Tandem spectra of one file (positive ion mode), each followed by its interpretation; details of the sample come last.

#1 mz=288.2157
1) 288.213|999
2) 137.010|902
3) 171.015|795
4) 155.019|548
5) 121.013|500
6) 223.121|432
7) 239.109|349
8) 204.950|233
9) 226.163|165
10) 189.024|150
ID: No annotation. RT = 2.6 min

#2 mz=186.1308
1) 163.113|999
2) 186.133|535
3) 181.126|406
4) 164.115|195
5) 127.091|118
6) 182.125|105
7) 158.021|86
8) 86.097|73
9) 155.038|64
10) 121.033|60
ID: Small ions: 86.097 C5H12N+. RT = 2.5 min

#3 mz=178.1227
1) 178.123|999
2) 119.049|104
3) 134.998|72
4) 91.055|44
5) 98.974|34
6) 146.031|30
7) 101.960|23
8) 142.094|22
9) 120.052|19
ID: Composition C11H16NO+; not identified further. RT = 1.7 min

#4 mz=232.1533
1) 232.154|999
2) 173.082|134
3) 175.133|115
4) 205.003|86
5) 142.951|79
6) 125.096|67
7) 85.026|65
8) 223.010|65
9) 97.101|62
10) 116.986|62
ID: Composition C11H22NO4+; not identified further. This scan alone may not settle the call. RT = 1.2 min

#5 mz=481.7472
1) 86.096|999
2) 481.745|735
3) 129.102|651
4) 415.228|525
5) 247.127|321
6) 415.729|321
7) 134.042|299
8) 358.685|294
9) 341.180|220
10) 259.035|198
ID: Small ions: 129.102 C6H13N2O+, 86.096 C5H12N+. Often a marker: 86.096 (leucine or isoleucine immonium); isomers are possible. RT = 2.1 min

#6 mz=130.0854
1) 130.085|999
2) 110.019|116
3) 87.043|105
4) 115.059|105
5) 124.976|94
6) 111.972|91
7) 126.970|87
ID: Tentative composition C6H12NO2+. This scan alone may not settle the call. RT = 2.7 min

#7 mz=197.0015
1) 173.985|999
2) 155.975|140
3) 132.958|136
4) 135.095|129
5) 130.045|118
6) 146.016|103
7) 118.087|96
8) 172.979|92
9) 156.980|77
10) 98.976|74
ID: Reads as inorganic or metal-containing ion. RT = 1.6 min

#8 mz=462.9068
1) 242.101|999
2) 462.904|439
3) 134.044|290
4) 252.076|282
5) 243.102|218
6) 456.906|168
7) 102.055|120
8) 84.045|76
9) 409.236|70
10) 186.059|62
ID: Small ions: 102.055 C4H8NO2+, 84.045 C4H6NO+. RT = 1.7 min

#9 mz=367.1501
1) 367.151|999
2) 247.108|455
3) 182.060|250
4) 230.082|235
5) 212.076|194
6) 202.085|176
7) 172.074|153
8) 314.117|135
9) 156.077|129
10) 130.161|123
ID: Tentative composition C17H23N2O7+. This scan alone may not settle the call. RT = 1.2 min

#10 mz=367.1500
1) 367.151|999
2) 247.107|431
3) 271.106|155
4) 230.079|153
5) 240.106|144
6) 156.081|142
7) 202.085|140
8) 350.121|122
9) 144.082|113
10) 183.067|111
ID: [M+H]+ of C17H22N2O7; best candidate, uncertain: Tryptophan 2-C-mannoside, NC(Cc1c(C2OC(CO)C(O)C(O)C2O)[nH]c2ccccc12)C(=O)O. RT = 1.2 min.
Possible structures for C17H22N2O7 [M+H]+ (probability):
0.51 Tryptophan 2-C-mannoside, NC(Cc1c(C2OC(CO)C(O)C(O)C2O)[nH]c2ccccc12)C(=O)O
0.07 O=C(O)C1Cc2c([nH]c3ccccc23)C(C(O)C(O)C(O)C(O)CO)N1
0.42 something else
Peak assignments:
m/z 156.081 C11H10N+
m/z 183.067 C12H9NO+•
m/z 202.085 C12H12NO2+ loss of C5H11NO5
m/z 230.079 C10H14O6+•
m/z 247.107 C13H15N2O3+ loss of C4H8O4
m/z 350.121 C17H20NO7+ loss of NH3
m/z 367.151 C17H23N2O7+ precursor

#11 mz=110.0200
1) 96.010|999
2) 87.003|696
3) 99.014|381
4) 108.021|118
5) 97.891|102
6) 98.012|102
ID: Probably not a sample metabolite as such: magnesium adduct ion, MgC2H4N3O+. This scan alone may not settle the call. RT = 3.0 min

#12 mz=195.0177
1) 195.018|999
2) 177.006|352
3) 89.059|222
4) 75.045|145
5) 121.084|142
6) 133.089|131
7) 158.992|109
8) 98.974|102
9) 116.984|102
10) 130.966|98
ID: Tentative composition C11H3N2O2+. Possibly formed in the source. RT = 1.3 min

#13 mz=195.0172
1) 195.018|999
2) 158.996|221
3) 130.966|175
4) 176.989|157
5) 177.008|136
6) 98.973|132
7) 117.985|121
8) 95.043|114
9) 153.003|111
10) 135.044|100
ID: Precursor loses 2 H2O to 158.996. RT = 1.3 min

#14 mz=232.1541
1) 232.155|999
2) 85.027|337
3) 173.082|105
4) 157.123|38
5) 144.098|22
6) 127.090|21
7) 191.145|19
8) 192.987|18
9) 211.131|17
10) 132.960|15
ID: Composition C11H22NO4+; not identified further. Class: Fatty Acyls. This scan alone may not settle the call. RT = 1.6 min.
Peak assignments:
m/z 85.027 C4H5O2+ loss of C7H17NO2
m/z 232.155 C11H22NO4+ precursor

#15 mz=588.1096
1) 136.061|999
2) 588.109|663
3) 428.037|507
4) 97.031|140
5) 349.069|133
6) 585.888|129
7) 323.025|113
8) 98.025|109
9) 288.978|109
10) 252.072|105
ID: Likely formula C17H27N5O14P2 ([M+H]+, ion C17H28N5O14P2+). RT = 1.4 min.
Possible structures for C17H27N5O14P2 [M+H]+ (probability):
0.15 Nc1ncnc2c1ncn2C1OC(COP(=O)(O)OP(=O)(O)OC2CC(CO)C(O)C(O)C2O)C(O)C1O
0.08 CC1OC(COP(=O)(O)OP(=O)(O)OCC2OC(n3cnc4c(N)ncnc43)C(O)C2O)C(O)C(O)C1O (in silico)
0.06 CCC1OC(OP(=O)(O)OP(=O)(O)OCC2OC(n3cnc4c(N)ncnc43)C(O)C2O)C(O)C(O)C1O (in silico)
0.04 Nc1ncnc2c1ncn2C1OC(COP(=O)(O)CP(=O)(O)OC2OC(CO)C(O)C(O)C2O)C(O)C1O
0.67 something else
Peak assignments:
m/z 252.072 C9H10N5O4+
m/z 588.109 C17H28N5O14P2+ precursor

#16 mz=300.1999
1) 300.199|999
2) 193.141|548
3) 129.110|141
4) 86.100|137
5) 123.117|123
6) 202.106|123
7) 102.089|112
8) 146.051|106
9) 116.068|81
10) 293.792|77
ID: Unknown. RT = 2.0 min

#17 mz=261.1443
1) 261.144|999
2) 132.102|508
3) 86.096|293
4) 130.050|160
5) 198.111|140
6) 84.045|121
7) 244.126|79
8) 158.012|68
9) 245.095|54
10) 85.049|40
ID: Tentatively gamma-Glutamylleucine, CC(C)CC(NC(=O)CCC(N)C(=O)O)C(=O)O or a related isomer (C11H20N2O5, [M+H]+). Class: Carboxylic acids and derivatives. RT = 1.9 min.
Possible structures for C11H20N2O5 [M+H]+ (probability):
0.34 gamma-Glutamylleucine, CC(C)CC(NC(=O)CCC(N)C(=O)O)C(=O)O
0.20 gamma-Glu-Ile, CCC(C)C(NC(=O)CCC(N)C(=O)O)C(=O)O
0.06 Glu-Leu, CC(C)CC(NC(=O)C(N)CCC(=O)O)C(=O)O
0.03 2-[[(4S)-4-amino-4-carboxybutanoyl]amino]hexanoic acid, CCCCC(NC(=O)CCC(N)C(=O)O)C(=O)O
0.37 something else
Peak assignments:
m/z 84.045 C4H6NO+ loss of C7H15NO4
m/z 86.096 C5H12N+ loss of C6H9NO5
m/z 130.050 C5H8NO3+ loss of C6H13NO2
m/z 132.102 C6H14NO2+ loss of C5H7NO3
m/z 198.111 C10H16NO3+ loss of CH5NO2
m/z 261.144 C11H21N2O5+ precursor

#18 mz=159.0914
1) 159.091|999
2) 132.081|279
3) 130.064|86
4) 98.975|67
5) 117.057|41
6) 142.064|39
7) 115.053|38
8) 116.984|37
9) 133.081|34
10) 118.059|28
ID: Likely formula C10H10N2 ([M+H]+, ion C10H11N2+). This scan alone may not settle the call. RT = 1.8 min.
Possible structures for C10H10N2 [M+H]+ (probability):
0.35 1,2,3,4-tetrahydropyrrolo[2,3-b]indole, c1ccc2c3c([nH]c2c1)NCC3
0.09 3-(aziridin-2-yl)-1H-indole, c1ccc2c(C3CN3)c[nH]c2c1
0.06 2-(1H-indol-3-yl)ethanimine, N=CCc1c[nH]c2ccccc12
0.50 something else
Peak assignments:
m/z 115.053 C9H7+ loss of CH4N2
m/z 117.057 C8H7N+•
m/z 130.064 C9H8N+ loss of CH3N
m/z 132.081 C9H10N+ loss of HCN
m/z 142.064 C10H8N+ loss of NH3
m/z 159.091 C10H11N2+ precursor

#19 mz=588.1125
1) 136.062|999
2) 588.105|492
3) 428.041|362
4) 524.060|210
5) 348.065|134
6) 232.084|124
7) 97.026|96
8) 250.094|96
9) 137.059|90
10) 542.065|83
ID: Tentatively CCOC1OC(COP(=O)(O)OP(=O)(O)OCC2OC(n3cnc4c(N)ncnc43)C(O)C2O)C(O)C1O or a related isomer (C17H27N5O14P2, [M+H]+). Class: Purine nucleotides. RT = 1.4 min.
Possible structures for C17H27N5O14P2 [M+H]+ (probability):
0.65 CCOC1OC(COP(=O)(O)OP(=O)(O)OCC2OC(n3cnc4c(N)ncnc43)C(O)C2O)C(O)C1O
0.35 something else
Peak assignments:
m/z 136.062 C5H6N5+
m/z 232.084 C8H15N3O3P+
m/z 250.094 C8H17N3O4P+
m/z 348.065 C15H16N3O3P2+
m/z 428.041 C15H16N3O8P2+ loss of C2H12N2O6
m/z 542.065 C15H22N5O13P2+ loss of C2H6O
m/z 588.105 C17H28N5O14P2+ precursor

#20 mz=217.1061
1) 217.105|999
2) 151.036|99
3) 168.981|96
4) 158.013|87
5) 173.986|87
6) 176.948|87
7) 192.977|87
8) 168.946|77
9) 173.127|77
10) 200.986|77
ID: Tentative composition C9H14N4NaO+. This scan alone may not settle the call. RT = 2.6 min

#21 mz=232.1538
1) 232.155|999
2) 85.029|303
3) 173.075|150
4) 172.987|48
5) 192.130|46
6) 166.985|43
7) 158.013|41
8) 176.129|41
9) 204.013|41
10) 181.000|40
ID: Composition C11H22NO4+; not identified further. RT = 1.5 min

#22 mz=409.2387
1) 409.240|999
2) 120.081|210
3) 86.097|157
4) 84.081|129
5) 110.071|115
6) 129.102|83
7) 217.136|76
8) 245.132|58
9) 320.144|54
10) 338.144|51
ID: Small ions: 129.102 C6H13N2O+, 120.081 C8H10N+, 110.071 C5H8N3+, 86.097 C5H12N+. Often a marker: 120.081 (phenylalanine immonium), 110.071 (histidine immonium), 86.097 (leucine or isoleucine immonium); isomers are possible. RT = 2.1 min

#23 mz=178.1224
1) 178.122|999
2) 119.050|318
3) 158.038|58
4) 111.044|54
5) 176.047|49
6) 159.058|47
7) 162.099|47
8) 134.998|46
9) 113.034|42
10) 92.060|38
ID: Tentative composition C11H16NO+. RT = 1.7 min

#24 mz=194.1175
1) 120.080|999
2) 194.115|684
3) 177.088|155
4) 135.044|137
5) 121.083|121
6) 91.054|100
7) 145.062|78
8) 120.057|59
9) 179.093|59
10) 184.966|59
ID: Precursor loses C3H9N to 135.044. Candidate ion formulas, none certain: C11H16NO2+ 0.82. If right, neutral C11H15NO2, [M+H]+. Under C11H16NO2+: peaks explained: 135.044 C8H7O2+, 120.080 C8H10N+, 91.054 C7H7+. RT = 2.1 min

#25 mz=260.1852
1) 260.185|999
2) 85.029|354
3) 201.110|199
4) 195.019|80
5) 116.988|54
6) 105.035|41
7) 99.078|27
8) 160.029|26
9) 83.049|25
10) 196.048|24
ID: Composition C13H26NO4+; not identified further. RT = 2.2 min

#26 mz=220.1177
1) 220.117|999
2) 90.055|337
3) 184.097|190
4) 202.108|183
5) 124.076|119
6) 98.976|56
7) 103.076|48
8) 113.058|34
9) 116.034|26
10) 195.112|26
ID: [M+H]+ of C9H17NO5, probably pantothenic acid, CC(C)(CO)C(O)C(=O)NCCC(=O)O. Class: Organooxygen compounds. This scan alone may not settle the call. RT = 1.6 min.
Possible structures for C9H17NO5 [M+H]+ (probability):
0.86 pantothenic acid, CC(C)(CO)C(O)C(=O)NCCC(=O)O
0.14 something else
Peak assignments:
m/z 90.055 C3H8NO2+ loss of C6H10O3
m/z 103.076 C5H11O2+ (piece *C(O)C(C)(C)CO)
m/z 116.034 C4H6NO3+ (piece *C(=O)NCCC(=O)O)
m/z 124.076 C7H10NO+ loss of C2H8O4
m/z 184.097 C9H14NO3+ loss of 2 H2O
m/z 220.117 C9H18NO5+ precursor

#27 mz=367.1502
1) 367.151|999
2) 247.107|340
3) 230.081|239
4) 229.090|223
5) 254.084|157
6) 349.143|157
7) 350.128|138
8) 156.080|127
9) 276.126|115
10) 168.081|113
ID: [M+H]+ of C17H22N2O7; best candidate, uncertain: Tryptophan 2-C-mannoside, NC(Cc1c(C2OC(CO)C(O)C(O)C2O)[nH]c2ccccc12)C(=O)O. RT = 1.2 min

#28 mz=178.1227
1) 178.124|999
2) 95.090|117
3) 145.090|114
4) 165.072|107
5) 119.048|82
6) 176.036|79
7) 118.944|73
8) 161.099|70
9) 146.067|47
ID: Tentative composition C11H16NO+. RT = 3.0 min

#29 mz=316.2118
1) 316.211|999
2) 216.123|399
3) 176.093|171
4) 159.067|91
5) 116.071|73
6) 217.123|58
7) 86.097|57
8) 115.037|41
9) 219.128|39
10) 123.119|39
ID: Likely formula C16H29NO5 ([M+H]+, ion C16H30NO5+). RT = 1.9 min.
Possible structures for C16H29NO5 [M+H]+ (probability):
0.43 COC(=O)CCC(=O)OCCN1C(C)(C)CC(O)CC1(C)C
0.13 C=C(CC(=O)OC)OOCCN1C(C)(C)CC(O)CC1(C)C
0.44 something else
Peak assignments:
m/z 86.097 C5H12N+
m/z 116.071 C5H10NO2+
m/z 159.067 C10H9NO+•
m/z 216.123 C10H18NO4+ loss of C6H12O
m/z 217.123 C14H17O2+ loss of C2H13NO3
m/z 316.211 C16H30NO5+ precursor

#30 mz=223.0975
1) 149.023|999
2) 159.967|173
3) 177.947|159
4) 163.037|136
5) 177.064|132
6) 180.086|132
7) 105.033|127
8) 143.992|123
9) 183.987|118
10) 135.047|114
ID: Composition C12H15O4+; not identified further. This scan alone may not settle the call. RT = 3.0 min

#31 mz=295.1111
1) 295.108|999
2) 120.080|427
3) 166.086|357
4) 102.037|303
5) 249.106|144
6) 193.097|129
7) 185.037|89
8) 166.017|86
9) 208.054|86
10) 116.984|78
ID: Precursor loses CH2O2 to 249.106. Candidate ion formulas, none certain: C14H19N2O3S+ 0.83. If right, neutral C14H18N2O3S, [M+H]+. Under C14H19N2O3S+: fragment formulas: 249.106 C13H17N2OS+, 193.097 C10H13N2O2+, 185.037 C7H9N2O2S+, 166.086 C9H12NO2+, 120.080 C8H10N+, 102.037 C4H8NS+. RT = 2.4 min

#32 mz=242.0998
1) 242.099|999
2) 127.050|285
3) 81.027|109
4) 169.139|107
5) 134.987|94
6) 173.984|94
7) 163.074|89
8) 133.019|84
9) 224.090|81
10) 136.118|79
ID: Composition C9H17NNaO5+; not identified further. Another ion of the same compound would help confirm this. RT = 1.6 min

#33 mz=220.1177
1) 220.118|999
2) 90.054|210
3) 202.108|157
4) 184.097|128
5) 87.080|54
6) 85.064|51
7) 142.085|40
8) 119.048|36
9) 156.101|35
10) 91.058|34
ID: Likely formula C9H17NO5 ([M+H]+, ion C9H18NO5+). RT = 1.6 min.
Possible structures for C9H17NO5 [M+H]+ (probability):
0.33 pantothenic acid, CC(C)(CO)C(O)C(=O)NCCC(=O)O
0.67 something else
Peak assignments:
m/z 85.064 C5H9O+ loss of C4H9NO4
m/z 87.080 C5H11O+ loss of C4H7NO4
m/z 90.054 C3H8NO2+ loss of C6H10O3
m/z 119.048 C8H7O+ loss of CH11NO4
m/z 156.101 C8H14NO2+ loss of CH2O2 + H2O
m/z 184.097 C9H14NO3+ loss of 2 H2O
m/z 202.108 C9H16NO4+ loss of H2O
m/z 220.118 C9H18NO5+ precursor

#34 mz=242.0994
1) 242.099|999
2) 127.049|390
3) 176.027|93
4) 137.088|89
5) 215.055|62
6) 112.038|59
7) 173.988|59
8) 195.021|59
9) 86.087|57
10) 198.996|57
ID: Tentative composition C9H17NNaO5+. Another ion of the same compound would help confirm this. RT = 1.6 min

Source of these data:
MS platform: maXis
Study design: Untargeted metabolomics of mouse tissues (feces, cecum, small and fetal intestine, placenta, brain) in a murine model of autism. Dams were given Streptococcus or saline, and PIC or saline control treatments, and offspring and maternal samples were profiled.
Run type: pooled QC
Project: CalTech murine model autism study
